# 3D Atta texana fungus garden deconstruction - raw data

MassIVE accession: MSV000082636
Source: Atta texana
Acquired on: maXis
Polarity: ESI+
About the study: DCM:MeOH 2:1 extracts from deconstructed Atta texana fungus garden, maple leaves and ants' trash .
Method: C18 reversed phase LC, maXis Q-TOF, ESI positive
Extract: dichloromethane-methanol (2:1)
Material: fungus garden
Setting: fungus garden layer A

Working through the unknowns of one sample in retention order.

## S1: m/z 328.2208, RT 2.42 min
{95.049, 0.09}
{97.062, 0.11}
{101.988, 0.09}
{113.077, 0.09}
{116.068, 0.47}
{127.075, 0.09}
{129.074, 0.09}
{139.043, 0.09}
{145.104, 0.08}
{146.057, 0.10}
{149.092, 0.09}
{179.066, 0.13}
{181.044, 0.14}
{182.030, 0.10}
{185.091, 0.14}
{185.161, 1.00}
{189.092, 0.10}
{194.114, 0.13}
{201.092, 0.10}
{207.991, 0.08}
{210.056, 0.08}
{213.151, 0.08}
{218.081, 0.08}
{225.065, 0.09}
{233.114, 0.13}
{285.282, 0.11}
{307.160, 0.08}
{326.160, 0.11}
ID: The ion is C16H30N3O4+. This scan alone may not settle the call.

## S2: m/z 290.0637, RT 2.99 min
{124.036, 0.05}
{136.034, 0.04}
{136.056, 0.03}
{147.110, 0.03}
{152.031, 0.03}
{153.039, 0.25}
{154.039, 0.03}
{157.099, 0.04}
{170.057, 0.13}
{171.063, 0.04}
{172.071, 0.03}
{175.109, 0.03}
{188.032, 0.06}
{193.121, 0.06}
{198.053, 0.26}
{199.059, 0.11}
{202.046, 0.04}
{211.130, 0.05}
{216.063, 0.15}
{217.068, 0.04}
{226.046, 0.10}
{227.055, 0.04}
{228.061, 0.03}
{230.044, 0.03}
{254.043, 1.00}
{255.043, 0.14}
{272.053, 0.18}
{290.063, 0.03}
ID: Losses from the precursor: H2O to 272.053, 2 H2O to 254.043, C2H2O3 to 216.063. Candidate ion formulas, none certain: C9H17KNO7+ (score 0.38, explains 67%); C12H13NNaO6+ (score 0.38, explains 75%). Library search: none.

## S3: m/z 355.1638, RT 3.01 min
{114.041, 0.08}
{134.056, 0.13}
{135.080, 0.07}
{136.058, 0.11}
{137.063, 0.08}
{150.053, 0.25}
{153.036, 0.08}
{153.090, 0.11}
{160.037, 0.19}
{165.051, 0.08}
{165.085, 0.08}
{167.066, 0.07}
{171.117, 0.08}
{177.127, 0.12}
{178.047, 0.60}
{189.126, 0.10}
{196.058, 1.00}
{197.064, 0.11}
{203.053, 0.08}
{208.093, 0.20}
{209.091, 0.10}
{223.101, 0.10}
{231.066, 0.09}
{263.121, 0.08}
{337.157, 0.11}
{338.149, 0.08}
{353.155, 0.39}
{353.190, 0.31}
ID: By mass alone: 171.117 C13H15+. No formula scored well. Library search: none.

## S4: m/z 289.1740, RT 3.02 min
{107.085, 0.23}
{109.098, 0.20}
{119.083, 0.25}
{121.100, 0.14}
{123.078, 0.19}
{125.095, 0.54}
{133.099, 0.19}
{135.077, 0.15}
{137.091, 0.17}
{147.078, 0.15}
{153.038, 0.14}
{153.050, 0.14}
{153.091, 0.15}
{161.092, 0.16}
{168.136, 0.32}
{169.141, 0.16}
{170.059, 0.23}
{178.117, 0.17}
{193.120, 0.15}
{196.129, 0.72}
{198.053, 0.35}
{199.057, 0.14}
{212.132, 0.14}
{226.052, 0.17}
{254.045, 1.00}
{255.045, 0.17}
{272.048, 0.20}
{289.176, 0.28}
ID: By mass alone: 161.092 C6H13N2O3+, 107.085 C8H11+. No formula scored well. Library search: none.

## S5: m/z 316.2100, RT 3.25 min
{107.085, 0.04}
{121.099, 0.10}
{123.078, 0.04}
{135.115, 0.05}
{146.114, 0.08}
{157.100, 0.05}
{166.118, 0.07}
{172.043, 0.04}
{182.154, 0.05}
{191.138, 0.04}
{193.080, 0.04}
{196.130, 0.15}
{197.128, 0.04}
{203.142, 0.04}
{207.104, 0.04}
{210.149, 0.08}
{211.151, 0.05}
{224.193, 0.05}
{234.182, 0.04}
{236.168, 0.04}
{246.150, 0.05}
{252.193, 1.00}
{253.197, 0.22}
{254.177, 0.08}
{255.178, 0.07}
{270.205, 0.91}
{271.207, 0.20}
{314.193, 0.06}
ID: Losses from the precursor: CH2O2 to 270.205, CH2O2 + H2O to 252.193. No formula scored well. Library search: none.

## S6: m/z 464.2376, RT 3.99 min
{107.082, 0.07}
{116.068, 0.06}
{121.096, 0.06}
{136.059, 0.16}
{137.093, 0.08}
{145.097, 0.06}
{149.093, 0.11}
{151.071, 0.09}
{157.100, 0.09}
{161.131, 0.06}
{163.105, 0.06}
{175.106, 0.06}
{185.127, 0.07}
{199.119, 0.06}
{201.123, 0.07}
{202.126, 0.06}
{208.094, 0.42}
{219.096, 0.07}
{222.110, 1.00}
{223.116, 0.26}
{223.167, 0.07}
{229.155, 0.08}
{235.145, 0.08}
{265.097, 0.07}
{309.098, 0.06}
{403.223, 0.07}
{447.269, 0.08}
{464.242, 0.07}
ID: By mass alone: 157.100 C12H13+. No formula scored well. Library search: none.

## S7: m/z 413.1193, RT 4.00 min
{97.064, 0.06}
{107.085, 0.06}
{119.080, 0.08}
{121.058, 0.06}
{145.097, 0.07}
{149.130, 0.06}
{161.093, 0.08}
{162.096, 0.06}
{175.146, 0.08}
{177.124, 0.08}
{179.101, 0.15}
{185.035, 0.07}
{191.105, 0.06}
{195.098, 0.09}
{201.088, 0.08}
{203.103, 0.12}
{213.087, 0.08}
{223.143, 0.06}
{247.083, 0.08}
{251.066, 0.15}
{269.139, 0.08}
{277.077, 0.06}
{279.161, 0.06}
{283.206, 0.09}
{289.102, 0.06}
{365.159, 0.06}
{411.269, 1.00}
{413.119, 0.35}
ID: Losses from the precursor: C6H10O5 to 251.066. By mass alone: 145.097 C6H13N2O2+. No formula scored well. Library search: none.

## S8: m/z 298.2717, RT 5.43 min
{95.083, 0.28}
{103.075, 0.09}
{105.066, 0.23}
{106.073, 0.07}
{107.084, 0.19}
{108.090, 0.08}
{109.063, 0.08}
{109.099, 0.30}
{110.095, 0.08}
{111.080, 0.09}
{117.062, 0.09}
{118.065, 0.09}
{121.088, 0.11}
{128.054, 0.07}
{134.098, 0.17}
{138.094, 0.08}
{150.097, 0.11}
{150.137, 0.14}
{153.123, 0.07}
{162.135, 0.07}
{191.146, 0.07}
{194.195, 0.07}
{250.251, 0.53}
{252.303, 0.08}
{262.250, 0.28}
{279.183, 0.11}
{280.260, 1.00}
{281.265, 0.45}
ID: Losses from the precursor: H2O to 280.260. No formula scored well. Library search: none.

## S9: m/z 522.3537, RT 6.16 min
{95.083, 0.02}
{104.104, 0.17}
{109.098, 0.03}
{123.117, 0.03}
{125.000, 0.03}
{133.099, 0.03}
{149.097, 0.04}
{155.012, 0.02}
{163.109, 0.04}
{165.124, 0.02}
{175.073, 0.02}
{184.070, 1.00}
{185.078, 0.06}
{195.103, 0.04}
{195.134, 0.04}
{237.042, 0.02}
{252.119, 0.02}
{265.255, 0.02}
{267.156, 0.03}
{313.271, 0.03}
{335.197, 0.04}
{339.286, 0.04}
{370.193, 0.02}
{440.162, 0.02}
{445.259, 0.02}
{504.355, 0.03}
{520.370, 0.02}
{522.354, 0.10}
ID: The ion is C26H53NO7P+. This scan alone may not settle the call.

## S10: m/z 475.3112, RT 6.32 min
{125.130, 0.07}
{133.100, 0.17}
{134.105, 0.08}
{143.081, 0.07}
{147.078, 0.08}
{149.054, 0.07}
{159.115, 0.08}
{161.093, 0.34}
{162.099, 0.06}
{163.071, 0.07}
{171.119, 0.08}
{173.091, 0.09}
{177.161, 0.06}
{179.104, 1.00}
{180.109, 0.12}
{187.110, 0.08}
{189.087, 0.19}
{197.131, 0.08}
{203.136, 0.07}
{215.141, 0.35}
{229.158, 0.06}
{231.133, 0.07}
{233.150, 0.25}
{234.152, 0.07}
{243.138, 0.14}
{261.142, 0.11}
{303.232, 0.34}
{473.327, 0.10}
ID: By mass alone: 173.091 C7H13N2O3+, 143.081 C6H11N2O2+. No formula scored well. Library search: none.

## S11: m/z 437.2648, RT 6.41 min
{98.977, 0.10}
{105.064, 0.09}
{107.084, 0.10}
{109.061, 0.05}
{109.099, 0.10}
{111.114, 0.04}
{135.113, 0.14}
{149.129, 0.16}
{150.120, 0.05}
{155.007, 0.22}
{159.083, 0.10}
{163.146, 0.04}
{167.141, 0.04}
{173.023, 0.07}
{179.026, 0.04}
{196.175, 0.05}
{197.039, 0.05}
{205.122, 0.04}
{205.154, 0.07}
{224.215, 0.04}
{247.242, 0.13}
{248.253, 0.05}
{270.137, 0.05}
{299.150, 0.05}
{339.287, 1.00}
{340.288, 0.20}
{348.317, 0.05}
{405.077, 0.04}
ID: Ion formula probably C21H42O7P+.

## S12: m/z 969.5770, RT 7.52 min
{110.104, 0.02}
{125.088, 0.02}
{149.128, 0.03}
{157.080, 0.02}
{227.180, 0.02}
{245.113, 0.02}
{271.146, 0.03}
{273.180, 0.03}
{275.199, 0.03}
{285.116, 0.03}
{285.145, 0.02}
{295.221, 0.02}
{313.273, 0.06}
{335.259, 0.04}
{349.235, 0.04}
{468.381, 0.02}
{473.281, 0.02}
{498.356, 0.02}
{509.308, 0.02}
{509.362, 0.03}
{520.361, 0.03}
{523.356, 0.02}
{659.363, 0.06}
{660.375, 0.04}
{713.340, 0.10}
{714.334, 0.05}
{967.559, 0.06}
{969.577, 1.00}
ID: By mass alone: 149.128 C6H17N2O2+. No formula scored well. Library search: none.

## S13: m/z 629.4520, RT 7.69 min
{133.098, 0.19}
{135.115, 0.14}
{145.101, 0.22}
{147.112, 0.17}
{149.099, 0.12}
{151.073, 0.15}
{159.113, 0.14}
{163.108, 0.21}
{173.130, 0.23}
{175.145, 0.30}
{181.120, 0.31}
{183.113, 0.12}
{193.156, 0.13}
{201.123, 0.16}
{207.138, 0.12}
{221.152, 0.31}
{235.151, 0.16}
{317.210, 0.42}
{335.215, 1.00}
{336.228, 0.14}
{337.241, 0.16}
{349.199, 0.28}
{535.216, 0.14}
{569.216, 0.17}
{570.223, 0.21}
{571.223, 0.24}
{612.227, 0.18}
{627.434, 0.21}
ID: Ion formula probably C37H61N2O6+.

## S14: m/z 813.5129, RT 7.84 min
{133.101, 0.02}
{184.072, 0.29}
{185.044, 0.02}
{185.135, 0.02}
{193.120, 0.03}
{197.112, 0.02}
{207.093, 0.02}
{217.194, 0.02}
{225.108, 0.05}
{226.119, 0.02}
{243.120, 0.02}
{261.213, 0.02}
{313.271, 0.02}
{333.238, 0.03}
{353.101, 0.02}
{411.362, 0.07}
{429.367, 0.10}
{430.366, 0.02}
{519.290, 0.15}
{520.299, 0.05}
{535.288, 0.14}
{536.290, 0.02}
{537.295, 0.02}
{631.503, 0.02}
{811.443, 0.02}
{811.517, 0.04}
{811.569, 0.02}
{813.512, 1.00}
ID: By mass alone: 133.101 C10H13+. No formula scored well. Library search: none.

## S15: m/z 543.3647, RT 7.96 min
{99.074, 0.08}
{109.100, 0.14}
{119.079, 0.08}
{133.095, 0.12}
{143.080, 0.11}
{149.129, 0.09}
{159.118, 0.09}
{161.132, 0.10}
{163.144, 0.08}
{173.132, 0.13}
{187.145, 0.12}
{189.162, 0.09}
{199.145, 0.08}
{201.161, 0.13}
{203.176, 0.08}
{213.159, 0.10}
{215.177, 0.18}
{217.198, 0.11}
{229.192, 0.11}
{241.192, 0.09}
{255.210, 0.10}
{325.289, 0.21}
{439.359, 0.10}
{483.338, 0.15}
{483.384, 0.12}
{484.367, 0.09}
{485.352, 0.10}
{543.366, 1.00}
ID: Ion formula probably C31H52NaO6+. This ion alone may not settle the call.

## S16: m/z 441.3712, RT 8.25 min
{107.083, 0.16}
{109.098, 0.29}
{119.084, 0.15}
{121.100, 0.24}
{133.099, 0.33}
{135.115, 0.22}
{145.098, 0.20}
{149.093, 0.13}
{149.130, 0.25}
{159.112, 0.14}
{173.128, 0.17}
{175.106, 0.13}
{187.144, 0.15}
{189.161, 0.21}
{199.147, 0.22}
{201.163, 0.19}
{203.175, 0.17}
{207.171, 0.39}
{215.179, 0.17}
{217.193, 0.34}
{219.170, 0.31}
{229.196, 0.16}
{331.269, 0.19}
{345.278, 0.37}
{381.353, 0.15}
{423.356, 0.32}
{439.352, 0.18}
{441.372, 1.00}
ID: The ion is C30H49O2+. Much of the strong signal is not assigned to this ion.

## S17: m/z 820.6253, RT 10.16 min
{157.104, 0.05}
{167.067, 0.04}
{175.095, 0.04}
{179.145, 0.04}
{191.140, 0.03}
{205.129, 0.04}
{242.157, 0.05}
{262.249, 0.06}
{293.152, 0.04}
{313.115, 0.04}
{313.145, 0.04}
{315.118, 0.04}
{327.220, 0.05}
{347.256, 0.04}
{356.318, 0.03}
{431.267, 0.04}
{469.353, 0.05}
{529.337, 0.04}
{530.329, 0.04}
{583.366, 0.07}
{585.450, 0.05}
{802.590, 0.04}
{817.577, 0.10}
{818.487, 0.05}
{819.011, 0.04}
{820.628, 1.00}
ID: The ion is C46H87NNaO9+. This ion alone may not settle the call.

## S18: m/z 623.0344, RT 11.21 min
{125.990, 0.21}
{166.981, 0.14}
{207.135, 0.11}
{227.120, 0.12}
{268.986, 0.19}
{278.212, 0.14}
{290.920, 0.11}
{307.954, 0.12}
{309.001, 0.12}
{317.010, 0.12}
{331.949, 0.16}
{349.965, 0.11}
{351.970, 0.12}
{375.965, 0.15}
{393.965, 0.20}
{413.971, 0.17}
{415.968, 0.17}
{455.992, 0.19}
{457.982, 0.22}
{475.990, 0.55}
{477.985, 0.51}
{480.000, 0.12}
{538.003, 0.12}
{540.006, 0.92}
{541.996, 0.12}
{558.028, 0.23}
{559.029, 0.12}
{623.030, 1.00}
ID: No formula scored well. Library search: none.
